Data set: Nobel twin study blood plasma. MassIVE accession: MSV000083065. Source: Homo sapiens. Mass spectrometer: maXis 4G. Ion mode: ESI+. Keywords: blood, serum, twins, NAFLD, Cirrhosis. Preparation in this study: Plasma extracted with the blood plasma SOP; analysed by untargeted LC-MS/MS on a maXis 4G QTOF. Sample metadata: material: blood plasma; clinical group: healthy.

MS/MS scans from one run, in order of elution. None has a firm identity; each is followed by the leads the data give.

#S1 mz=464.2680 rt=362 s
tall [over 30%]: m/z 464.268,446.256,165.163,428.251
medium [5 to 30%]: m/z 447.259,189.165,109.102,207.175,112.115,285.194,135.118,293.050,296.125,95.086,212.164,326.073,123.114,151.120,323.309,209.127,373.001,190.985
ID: Low-mass fragments fit 165.163 C12H21+, 109.102 C8H13+, 95.086 C7H11+. Formula: undetermined. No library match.

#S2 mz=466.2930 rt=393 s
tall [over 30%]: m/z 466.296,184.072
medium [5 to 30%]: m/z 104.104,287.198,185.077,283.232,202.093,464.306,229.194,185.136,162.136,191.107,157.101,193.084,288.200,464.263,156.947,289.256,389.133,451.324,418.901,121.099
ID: Tentative composition C22H45NO7P+. This scan alone may not settle the call.

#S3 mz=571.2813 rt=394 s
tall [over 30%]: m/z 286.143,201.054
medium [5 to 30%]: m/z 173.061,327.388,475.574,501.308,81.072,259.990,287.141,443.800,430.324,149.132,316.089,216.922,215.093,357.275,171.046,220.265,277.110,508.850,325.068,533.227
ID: Tentative composition C34H39N2O6+. This scan alone may not settle the call.

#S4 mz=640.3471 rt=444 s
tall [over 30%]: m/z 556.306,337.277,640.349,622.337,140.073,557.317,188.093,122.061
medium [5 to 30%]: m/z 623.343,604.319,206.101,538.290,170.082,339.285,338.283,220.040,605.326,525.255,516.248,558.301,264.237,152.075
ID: Tentative composition C29H55NO12P+. This scan alone may not settle the call.

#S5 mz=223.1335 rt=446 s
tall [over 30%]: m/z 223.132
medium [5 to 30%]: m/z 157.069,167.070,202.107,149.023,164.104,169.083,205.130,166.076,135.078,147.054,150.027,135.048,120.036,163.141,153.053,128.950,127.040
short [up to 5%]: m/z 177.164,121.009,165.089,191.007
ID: Composition C13H19O3+; not identified further. This scan alone may not settle the call.

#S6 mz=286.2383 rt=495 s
tall [over 30%]: m/z 76.040 [C2H6NO2+],211.206 [C14H27O+]
medium [5 to 30%]: m/z 123.116 [C9H15+],212.206,81.071,163.111,145.100,85.102 [C6H13+],95.086 [C7H11+],190.081,177.152,229.153,276.158,98.989,147.122,243.129,99.080 [C6H11O+],244.956,252.128,243.076,157.101 [C12H13+],146.110
ID: [M+H]+ of C16H31NO3; a weak lead is Gly-C14:0, CCCCCCCCCCCCCC(=O)NCC(=O)O or something close to it. Class: Carboxylic acids and derivatives.
Structure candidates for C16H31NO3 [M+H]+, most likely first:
  Gly-C14:0, CCCCCCCCCCCCCC(=O)NCC(=O)O, p=0.56
  not listed, p=0.44

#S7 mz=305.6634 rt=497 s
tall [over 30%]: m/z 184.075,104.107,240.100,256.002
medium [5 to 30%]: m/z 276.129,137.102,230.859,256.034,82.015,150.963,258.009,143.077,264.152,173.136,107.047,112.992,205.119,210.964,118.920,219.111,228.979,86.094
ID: Low-mass fragments fit 104.107 C5H14NO+. Formula: undetermined. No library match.

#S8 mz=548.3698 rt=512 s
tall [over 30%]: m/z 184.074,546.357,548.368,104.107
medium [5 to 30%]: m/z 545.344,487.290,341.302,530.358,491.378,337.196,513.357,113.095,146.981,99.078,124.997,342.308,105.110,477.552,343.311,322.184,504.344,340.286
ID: Likely the lipid LPC 20:2 (C28H54NO7P, [M+H]+).

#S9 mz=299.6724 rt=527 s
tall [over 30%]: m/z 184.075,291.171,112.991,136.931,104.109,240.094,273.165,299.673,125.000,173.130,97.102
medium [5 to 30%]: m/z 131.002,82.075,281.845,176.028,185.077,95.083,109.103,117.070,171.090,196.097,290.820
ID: Formula: undetermined. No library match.

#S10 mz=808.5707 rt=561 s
tall [over 30%]: m/z 184.073 [C5H15NO4P+]
medium [5 to 30%]: m/z 808.571,806.569,125.000 [C2H6O4P+],185.076
short [up to 5%]: m/z 86.096 [C5H12N+]
ID: [M+H]+ of C42H82NO11P; a weak lead is CCCCCCCCCCCCCCCC(=O)OCC(COP(=O)([O-])OCC[N+](C)(C)C)OC(=O)CCCCCCCC1OOC(CCCCCCCC)O1 or something close to it. Class: Glycerophospholipids.

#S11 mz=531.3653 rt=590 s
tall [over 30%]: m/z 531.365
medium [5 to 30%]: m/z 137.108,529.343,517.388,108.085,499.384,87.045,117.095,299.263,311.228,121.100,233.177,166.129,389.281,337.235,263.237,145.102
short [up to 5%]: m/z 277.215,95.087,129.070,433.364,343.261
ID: Tentative composition C30H52NaO6+. This scan alone may not settle the call.

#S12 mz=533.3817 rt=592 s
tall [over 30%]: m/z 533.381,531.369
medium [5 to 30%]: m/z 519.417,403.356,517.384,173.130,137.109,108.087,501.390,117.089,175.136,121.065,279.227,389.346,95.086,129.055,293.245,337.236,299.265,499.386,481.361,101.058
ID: Low-mass fragments fit 121.065 C8H9O+, 95.086 C7H11+. Formula: undetermined. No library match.

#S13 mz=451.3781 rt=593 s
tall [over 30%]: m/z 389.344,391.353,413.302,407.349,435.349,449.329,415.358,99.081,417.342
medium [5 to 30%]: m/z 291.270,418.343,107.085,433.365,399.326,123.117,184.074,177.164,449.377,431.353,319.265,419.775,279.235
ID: Losses from the precursor: 2 H2O to 415.358. Low-mass fragments fit 123.117 C9H15+, 99.081 C6H11O+. Formula: undetermined. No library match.

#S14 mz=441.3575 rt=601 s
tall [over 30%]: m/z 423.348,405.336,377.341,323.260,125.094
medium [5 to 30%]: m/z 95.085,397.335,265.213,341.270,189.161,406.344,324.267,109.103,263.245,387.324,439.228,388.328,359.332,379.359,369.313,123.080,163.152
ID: Tentative composition C26H49O5+.

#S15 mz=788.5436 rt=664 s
tall [over 30%]: m/z 184.073 [C5H15NO4P+],784.578
medium [5 to 30%]: m/z 185.077,785.581,186.078,125.000 [C2H6O4P+],788.545 [C42H79NO10P+ (precursor)]
ID: Tentative composition C42H79NO10P+. This spectrum alone may not be enough to confirm it.

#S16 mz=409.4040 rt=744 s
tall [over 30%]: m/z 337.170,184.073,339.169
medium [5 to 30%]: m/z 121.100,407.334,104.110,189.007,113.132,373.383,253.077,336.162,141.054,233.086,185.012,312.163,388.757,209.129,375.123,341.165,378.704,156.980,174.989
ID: Losses from the precursor: 2 H2O to 373.383. Low-mass fragments fit 113.132 C8H17+. Formula: undetermined. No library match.

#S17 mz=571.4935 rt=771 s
tall [over 30%]: m/z 281.248 [C18H33O2+],299.260,263.236 [C18H31O+],245.225 [C18H29+]
medium [5 to 30%]: m/z 111.117 [C8H15+],81.074,83.085 [C6H11+],183.140,264.237,123.120,184.072,183.116 [C14H15+],221.228,97.099,420.341,95.086 [C7H11+],139.154,143.108,121.103,283.253,173.125,185.157
ID: Tentative composition C34H67O6+.

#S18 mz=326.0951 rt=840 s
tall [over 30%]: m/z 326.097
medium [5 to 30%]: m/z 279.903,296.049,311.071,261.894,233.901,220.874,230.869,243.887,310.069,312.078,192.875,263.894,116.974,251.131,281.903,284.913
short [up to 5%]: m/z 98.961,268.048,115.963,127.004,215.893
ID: Composition C17H16N3O2S+; not identified further. This scan alone may not settle the call.

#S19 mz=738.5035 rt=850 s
tall [over 30%]: m/z 184.073
medium [5 to 30%]: m/z 601.516 [C37H70NaO4+],738.501 [C39H74NNaO8P+ (precursor)],602.521,125.000,185.078
ID: Tentative composition C39H74NNaO8P+.

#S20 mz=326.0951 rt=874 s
tall [over 30%]: m/z 326.097 [C17H16N3O2S+ (precursor)]
medium [5 to 30%]: m/z 311.072 [C16H13N3O2S+•],296.049 [C15H10N3O2S+],312.080 [C16H14N3O2S+],285.068 [C15H13N2O2S+],268.052,233.901,310.063
short [up to 5%]: m/z 297.053,313.066,261.889,263.892,298.046,252.061 [C16H12OS+•],280.073,238.876,120.081 [C8H10N+],253.073,258.884,123.039,279.906,285.135
ID: Tentative composition C17H16N3O2S+. This scan alone may not settle the call.

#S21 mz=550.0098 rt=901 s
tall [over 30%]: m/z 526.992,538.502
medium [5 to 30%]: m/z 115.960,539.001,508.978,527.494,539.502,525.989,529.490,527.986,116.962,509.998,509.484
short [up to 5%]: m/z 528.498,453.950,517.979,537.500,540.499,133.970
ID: Reads as inorganic or metal-containing ion. This scan alone may not settle the call.
